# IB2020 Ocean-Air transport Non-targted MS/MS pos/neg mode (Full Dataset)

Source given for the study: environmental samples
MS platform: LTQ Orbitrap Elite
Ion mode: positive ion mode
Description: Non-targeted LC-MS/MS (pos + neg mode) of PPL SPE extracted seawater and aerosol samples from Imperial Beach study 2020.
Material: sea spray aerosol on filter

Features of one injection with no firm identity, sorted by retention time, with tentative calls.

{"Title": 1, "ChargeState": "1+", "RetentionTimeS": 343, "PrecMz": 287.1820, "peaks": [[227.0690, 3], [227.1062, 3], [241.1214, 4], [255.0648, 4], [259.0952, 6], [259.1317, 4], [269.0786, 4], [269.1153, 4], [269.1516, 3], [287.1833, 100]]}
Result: Tentative composition C13H28NaO5+. This ion alone may not settle the call.

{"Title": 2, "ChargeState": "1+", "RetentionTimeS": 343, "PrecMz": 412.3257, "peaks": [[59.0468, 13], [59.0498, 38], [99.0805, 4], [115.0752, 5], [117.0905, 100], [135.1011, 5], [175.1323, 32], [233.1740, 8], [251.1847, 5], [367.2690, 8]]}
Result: Ion C20H46NO7+, likely [M+NH4]+ of C20H42O7; structure open. Likely class: Organooxygen compounds. Confidence 0.86.
Possible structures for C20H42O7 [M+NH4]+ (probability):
  CCOC(C)COC(C)COC(C)COC(C)COC(C)COC(C)CO: 0.34
  CCOCC(C)OCC(C)OCC(C)OCC(C)OCC(C)OCC(C)O: 0.25
  none of these: 0.41
Peak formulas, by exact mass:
  m/z 59.0498 C3H7O+
  m/z 99.0805 C6H11O+
  m/z 115.0752 C6H11O2+
  m/z 117.0905 C6H13O2+
  m/z 135.1011 C6H15O3+
  m/z 175.1323 C9H19O3+
  m/z 251.1847 C12H27O5+

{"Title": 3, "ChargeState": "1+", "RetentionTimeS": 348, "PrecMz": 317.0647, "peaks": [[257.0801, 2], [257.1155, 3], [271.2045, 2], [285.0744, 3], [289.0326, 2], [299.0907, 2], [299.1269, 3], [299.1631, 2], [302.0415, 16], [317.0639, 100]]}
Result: Tentative composition C16H13O7+. Likely class: Flavonoids. Confidence 0.86.
Peak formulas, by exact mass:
  m/z 289.0326 C14H9O7+
  m/z 302.0415 C15H10O7+•
  m/z 317.0639 precursor

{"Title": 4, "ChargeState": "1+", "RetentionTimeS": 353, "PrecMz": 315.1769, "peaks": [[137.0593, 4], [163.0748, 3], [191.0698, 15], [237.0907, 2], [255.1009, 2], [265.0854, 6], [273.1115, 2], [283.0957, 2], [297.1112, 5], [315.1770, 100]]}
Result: Likely calcium adduct ion: CaC14H31N2OS+. Confidence 0.50.

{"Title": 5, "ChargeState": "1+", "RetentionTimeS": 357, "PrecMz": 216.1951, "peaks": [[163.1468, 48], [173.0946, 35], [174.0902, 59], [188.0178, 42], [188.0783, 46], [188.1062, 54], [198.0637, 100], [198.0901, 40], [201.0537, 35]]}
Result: Tentative composition C12H26NO2+.

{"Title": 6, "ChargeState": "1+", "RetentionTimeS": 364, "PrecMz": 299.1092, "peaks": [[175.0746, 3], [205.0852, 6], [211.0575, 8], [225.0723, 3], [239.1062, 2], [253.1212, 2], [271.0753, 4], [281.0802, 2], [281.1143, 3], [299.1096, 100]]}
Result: Likely calcium adduct ion: CaC12H23N2O2S+. Confidence 0.55.

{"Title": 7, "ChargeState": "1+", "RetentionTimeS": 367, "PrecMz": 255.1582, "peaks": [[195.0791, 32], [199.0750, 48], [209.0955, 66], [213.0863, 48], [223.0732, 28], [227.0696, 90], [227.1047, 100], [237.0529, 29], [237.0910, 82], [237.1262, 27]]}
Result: The ion is C14H23O4+. This scan alone may not settle the call.

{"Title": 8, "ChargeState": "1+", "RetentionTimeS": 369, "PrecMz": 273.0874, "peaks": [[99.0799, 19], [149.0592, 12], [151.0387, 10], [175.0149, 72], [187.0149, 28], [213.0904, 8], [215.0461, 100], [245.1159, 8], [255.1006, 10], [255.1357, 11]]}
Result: Low-mass fragments fit 99.0799 C6H11O+. Tentative formulas, best first: C12H18O5P+ (score 0.44, explains 61%). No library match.

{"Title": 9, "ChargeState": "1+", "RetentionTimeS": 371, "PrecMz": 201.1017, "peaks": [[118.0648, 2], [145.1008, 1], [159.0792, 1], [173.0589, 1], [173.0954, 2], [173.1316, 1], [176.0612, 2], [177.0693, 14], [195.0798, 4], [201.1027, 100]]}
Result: Likely calcium adduct ion: CaC8H19NO2+. Confidence 0.55.

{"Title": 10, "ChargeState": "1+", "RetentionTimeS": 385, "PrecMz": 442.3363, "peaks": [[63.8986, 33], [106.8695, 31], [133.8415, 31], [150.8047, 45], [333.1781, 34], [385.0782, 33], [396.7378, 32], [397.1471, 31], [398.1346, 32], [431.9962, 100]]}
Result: The ion is C21H48NO8+. This scan alone may not settle the call.

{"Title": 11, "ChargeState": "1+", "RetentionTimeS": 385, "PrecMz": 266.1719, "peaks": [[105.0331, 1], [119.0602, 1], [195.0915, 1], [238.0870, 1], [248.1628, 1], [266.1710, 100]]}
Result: The ion is C13H25NNaO3+. This ion alone may not settle the call.

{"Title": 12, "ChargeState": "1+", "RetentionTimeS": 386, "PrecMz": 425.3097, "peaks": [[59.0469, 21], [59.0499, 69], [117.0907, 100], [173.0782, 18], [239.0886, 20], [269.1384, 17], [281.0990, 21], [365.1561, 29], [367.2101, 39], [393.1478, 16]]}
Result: Tentatively PPG (7), CC(O)COC(C)COC(C)COC(C)COC(C)COC(C)COC(C)CO (C21H44O8, [M+H]+).

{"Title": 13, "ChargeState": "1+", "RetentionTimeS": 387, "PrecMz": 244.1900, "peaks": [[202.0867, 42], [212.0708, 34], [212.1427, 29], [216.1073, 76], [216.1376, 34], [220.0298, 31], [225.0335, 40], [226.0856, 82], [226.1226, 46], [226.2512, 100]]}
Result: The ion is C13H26NO3+. This scan alone may not settle the call.

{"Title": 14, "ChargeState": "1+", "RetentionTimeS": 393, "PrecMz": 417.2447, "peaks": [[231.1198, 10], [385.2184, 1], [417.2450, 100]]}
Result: Ion C19H38NaO8+, likely [M+Na]+ of C19H38O8; structure open. This ion alone may not settle the call. Confidence 0.90.
Peak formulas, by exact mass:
  m/z 231.1198 C9H20NaO5+
  m/z 385.2184 C18H34NaO7+
  m/z 417.2450 precursor

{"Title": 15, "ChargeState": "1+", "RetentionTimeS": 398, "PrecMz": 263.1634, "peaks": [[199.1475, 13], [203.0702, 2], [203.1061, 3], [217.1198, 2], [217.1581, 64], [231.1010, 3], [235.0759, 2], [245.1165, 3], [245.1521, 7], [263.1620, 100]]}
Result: Ion C16H23O3+, likely [M+H]+ of C16H22O3; structure open. Confidence 0.86.
Possible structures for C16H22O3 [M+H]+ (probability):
  CC1(C(=O)O)CCCC2(C)C3=C(CCC12)C(=O)CC3: 0.16
  C=C1CCCC2(C)CC3OC(=O)C4(CC4)C3CC12O: 0.10
  CC1=C2C3OC(=O)C(C)(C)C3CCC2(C)CCC1=O: 0.07
  none of these: 0.67
Peak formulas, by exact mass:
  m/z 199.1475 C15H19+
  m/z 203.1061 C13H15O2+
  m/z 217.1581 C15H21O+
  m/z 245.1521 C16H21O2+
  m/z 263.1620 precursor
